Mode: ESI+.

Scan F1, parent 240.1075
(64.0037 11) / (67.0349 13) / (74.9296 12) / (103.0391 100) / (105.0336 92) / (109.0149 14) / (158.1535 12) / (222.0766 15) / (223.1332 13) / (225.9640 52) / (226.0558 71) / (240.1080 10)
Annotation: Tentative composition C8H18NO7+. Confidence 0.66. Retention 477 s.
Annotated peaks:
  103.0391 C4H7O3+
  105.0336 C7H5O+
  240.1080 C8H18NO7+ (precursor)

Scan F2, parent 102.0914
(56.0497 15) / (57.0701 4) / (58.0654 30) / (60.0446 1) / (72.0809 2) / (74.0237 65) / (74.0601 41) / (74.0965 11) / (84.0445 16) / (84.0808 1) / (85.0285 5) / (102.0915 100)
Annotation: The ion is C5H12NO+. Confidence 1.00. Retention 467 s.
Annotated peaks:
  56.0497 C3H6N+ loss of C2H6O
  57.0701 C4H9+ loss of CH3NO
  58.0654 C3H8N+ loss of C2H4O
  74.0601 C3H8NO+ loss of C2H4
  74.0965 C4H12N+ loss of CO
  102.0915 C5H12NO+ (precursor)

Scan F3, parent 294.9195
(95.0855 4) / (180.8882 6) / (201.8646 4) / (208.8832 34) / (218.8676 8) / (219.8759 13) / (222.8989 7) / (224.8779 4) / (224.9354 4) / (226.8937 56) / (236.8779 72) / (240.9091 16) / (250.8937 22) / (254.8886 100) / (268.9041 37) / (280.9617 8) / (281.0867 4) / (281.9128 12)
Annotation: Reads as inorganic or metal-containing ion. Confidence 0.80. Retention 480 s.

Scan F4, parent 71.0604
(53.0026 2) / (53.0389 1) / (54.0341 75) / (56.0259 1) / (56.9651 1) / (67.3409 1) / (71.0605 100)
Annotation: [M+H]+ of C3H6N2; a weak lead is Aminopropionitrile, N#CCCN or something close to it. Confidence 0.51. Retention 475 s.
Annotated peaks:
  54.0341 C3H4N+ loss of NH3
  71.0605 C3H7N2+ (precursor)
Chance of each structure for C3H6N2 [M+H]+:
  Aminopropionitrile, N#CCCN: 0.48
  not listed: 0.52

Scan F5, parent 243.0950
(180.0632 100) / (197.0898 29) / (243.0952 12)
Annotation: [M+H]+ of C8H13F3N2O3; best candidate, uncertain: N(6)-trifluoroacetyl-lysine, NC(CCCCNC(=O)C(F)(F)F)C(=O)O. Confidence 0.64. Retention 462 s.
Annotated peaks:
  180.0632 C7H9F3NO+ loss of CH5NO2
  197.0898 C7H12F3N2O+ loss of CH2O2
  243.0952 C8H14F3N2O3+ (precursor)
Chance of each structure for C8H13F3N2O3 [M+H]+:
  N(6)-trifluoroacetyl-lysine, NC(CCCCNC(=O)C(F)(F)F)C(=O)O: 0.64
  not listed: 0.36

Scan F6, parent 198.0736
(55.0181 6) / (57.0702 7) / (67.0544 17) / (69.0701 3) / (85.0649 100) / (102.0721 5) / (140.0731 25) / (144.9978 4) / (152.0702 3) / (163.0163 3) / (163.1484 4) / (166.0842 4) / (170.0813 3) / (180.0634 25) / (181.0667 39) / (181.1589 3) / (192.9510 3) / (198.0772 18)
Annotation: Tentative composition C9H12NO4+. Confidence 0.88. Retention 497 s.
Annotated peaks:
  55.0181 C3H3O+
  57.0702 C4H9+
  67.0544 C5H7+
  85.0649 C5H9O+
  198.0772 C9H12NO4+ (precursor)

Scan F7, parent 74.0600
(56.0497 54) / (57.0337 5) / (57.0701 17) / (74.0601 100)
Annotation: C3H8NO+; most likely C3H7NO as [M+H]+. No structure assigned. Confidence 0.91. Retention 496 s.
Annotated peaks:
  56.0497 C3H6N+ loss of H2O
  57.0337 C3H5O+ loss of NH3
  74.0601 C3H8NO+ (precursor)
Chance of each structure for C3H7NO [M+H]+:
  Aminoacetone, CC(=O)CN: 0.28
  not listed: 0.72

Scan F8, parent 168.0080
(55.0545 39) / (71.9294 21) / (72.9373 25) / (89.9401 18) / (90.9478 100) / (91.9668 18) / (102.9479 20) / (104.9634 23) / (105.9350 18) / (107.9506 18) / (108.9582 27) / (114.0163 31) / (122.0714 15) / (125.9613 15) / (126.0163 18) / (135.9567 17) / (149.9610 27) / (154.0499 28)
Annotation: Reads as inorganic or metal-containing ion. Confidence 0.80. Retention 476 s.

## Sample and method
Acquired on: Q Exactive HF
Study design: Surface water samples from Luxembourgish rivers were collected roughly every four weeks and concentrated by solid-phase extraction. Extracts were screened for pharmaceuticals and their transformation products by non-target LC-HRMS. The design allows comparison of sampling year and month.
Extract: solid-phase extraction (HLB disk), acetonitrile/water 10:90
Material: river surface water
Method: LC-HRMS Q Exactive HF, positive mode
Setting: river, Luxembourg monitoring
Study: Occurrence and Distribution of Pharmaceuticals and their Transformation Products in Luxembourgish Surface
